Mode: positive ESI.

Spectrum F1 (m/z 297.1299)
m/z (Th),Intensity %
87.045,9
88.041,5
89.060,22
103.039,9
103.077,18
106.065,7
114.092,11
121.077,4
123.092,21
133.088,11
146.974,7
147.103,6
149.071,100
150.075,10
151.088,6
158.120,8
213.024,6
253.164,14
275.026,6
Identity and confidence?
Possibly a dimer of the ion at 149.071. Small ions: 103.039 C4H7O3+, 89.060 C4H9O2+, 88.041 C3H6NO2+, 87.045 C4H7O2+. Often a marker: 89.060 (polyethylene glycol unit); isomers are possible. Tentative formulas, best first: C10H21N2O8+ (76% of fragment height). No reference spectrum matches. Retention 1.7 min.

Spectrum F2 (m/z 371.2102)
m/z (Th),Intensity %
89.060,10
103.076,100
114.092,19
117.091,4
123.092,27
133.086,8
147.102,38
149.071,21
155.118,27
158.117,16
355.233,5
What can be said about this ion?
Small ions: 89.060 C4H9O2+. Tentative formulas, best first: C18H32N2O4P+ (86% of fragment height). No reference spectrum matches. Retention 2.6 min.

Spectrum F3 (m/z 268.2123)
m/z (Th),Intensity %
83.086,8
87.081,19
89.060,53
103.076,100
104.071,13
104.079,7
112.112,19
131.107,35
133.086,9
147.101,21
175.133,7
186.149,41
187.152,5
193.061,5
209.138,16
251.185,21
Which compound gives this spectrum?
Ion formula C12H30NO5+; adduct and structure open. Likely class: Organooxygen compounds. This scan alone may not settle the call. (p = 0.97). Retention 3.1 min.
Fragment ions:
  83.086 C6H11+
  87.081 C5H11O+
  89.060 C4H9O2+
  103.076 C5H11O2+
  131.107 C7H15O2+
  133.086 C6H13O3+
  147.101 C7H15O3+
  175.133 C9H19O3+ (C3H11NO2 lost)
  186.149 C10H20NO2+ (C2H10O3 lost)
  209.138 C9H21O5+ (C3H9N lost)
  251.185 C12H27O5+ (NH3 lost)

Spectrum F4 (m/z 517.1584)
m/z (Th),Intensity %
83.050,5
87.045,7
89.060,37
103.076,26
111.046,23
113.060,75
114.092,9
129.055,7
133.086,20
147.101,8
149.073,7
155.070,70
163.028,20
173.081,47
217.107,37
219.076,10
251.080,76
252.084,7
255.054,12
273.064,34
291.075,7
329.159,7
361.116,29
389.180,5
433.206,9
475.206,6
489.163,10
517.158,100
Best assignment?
Neutral losses: CO to 489.163. Small ions: 89.060 C4H9O2+, 87.045 C4H7O2+. Often a marker: 89.060 (polyethylene glycol unit); isomers are possible. No confident formula. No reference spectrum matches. Retention 4.6 min.

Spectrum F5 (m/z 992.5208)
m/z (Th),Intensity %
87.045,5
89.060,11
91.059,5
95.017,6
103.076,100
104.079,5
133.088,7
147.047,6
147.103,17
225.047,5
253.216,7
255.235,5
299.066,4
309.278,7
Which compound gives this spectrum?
Small ions: 89.060 C4H9O2+, 87.045 C4H7O2+. No confident formula. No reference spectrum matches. Retention 10.7 min.

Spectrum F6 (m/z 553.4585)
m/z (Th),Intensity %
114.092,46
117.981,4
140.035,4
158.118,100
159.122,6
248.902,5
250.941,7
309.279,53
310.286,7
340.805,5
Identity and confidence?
Tentative formulas, best first: C32H61N2O5+ (64% of fragment height). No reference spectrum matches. Retention 11.0 min.

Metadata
Organism: Homo sapiens
Acquired on: Q Exactive
Study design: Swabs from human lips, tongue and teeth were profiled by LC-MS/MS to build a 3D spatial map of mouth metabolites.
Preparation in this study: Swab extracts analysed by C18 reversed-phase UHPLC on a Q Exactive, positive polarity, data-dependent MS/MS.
Material: mouth swab
Method: C18 RP-UHPLC, Q Exactive, positive mode
Study: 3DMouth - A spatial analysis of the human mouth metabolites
